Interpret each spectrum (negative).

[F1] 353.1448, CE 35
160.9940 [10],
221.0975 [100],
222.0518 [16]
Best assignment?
Best ion formula, uncertain: C14H25O10-. This scan alone may not settle the call. Some main peaks are unassigned, so the spectrum may be mixed. Elutes at 1692 s.

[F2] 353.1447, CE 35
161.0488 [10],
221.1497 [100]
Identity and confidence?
Best ion formula, uncertain: C14H25O10-. This scan alone may not settle the call. Some main peaks are unassigned, so the spectrum may be mixed. Elutes at 1684 s.

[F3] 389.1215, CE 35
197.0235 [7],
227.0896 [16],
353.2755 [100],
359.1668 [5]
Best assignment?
The ion is C14H26ClO10-. This ion alone may not settle the call. Some main peaks are unassigned, so the spectrum may be mixed. Elutes at 1661 s.

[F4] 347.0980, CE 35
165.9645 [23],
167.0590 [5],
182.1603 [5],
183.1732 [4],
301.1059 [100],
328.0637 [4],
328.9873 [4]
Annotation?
Best ion formula, uncertain: C14H19O10-. This scan alone may not settle the call. Some main peaks are unassigned, so the spectrum may be mixed. Elutes at 1696 s.

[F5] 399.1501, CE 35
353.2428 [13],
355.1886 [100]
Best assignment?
Best ion formula, uncertain: C15H27O12-. This ion alone may not settle the call. Some main peaks are unassigned, so the spectrum may be mixed. Elutes at 1694 s.

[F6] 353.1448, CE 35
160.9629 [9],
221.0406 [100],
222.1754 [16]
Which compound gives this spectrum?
Best ion formula, uncertain: C14H25O10-. This scan alone may not settle the call. Some main peaks are unassigned, so the spectrum may be mixed. Elutes at 1694 s.

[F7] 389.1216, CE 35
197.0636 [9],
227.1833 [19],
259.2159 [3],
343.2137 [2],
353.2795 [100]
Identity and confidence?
Best ion formula, uncertain: C14H26ClO10-. This ion alone may not settle the call. Some main peaks are unassigned, so the spectrum may be mixed. Elutes at 1665 s.

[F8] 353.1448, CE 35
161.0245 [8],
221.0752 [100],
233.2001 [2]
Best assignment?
Best ion formula, uncertain: C14H25O10-. This scan alone may not settle the call. Some main peaks are unassigned, so the spectrum may be mixed. Elutes at 1686 s.

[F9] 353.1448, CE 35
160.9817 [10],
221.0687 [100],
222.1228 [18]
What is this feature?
Best ion formula, uncertain: C14H25O10-. This scan alone may not settle the call. Elutes at 1659 s.

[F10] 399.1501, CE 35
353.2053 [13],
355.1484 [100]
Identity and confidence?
Best ion formula, uncertain: C15H27O12-. This scan alone may not settle the call. Some main peaks are unassigned, so the spectrum may be mixed. Elutes at 1659 s.

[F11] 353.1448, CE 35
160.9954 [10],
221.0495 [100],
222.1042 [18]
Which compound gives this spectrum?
Best ion formula, uncertain: C14H25O10-. This scan alone may not settle the call. Elutes at 1657 s.

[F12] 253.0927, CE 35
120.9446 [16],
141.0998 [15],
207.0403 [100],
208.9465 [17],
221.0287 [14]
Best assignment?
Best ion formula, uncertain: C9H17O8-. This scan alone may not settle the call. Some main peaks are unassigned, so the spectrum may be mixed. Elutes at 1669 s.

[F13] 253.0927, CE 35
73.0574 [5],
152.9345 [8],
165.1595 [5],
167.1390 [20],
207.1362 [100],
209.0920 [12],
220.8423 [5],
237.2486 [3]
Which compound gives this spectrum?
Best ion formula, uncertain: C9H17O8-. Some main peaks are unassigned, so the spectrum may be mixed. Elutes at 1671 s.

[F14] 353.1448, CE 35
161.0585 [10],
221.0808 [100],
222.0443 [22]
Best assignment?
The ion is C14H25O10-. This scan alone may not settle the call. Elutes at 1696 s.

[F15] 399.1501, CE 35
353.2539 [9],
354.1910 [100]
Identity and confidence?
Best ion formula, uncertain: C15H27O12-. This scan alone may not settle the call. Some main peaks are unassigned, so the spectrum may be mixed. Elutes at 1654 s.

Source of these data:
Listed for the study as a whole: Petroselinum crispum, blank sample
Instrument: LTQ-FT (Thermo Fisher Scientific)
Run details: treatment: cultivation shelf grown; organism: Petroselinum crispum; tissue: shoot; cultivar: Paramount
Title: LC-MS analysis of parsley
Repository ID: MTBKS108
